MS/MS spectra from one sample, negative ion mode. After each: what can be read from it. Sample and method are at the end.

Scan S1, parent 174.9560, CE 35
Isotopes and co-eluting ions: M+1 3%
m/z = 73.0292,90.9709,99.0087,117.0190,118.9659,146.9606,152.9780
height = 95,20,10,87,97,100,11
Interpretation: Probably not a sample metabolite as such: calcium adduct ion, CaC3H3O6-. Confidence 0.89. RT 2.2 min.

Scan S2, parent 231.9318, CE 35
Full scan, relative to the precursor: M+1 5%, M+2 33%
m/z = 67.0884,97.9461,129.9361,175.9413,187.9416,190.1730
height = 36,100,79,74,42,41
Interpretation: Reads as inorganic or metal-containing ion. Confidence 0.80. RT 2.2 min.

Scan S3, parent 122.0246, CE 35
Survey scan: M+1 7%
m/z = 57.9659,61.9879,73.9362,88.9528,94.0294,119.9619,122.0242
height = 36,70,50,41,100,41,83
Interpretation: Tentative composition C6H4NO2-. A better scan would help confirm this. Some main peaks are unassigned, so the spectrum may be mixed. RT 2.2 min.

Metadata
Species: Vibrio cholerae
Acquired on: Thermo Fusion Orbitrap
This injection: strain: N16961 background; material: bacterial cells; method: rp neg; factor: mutanat; sample source: Bacterial origin
Dataset: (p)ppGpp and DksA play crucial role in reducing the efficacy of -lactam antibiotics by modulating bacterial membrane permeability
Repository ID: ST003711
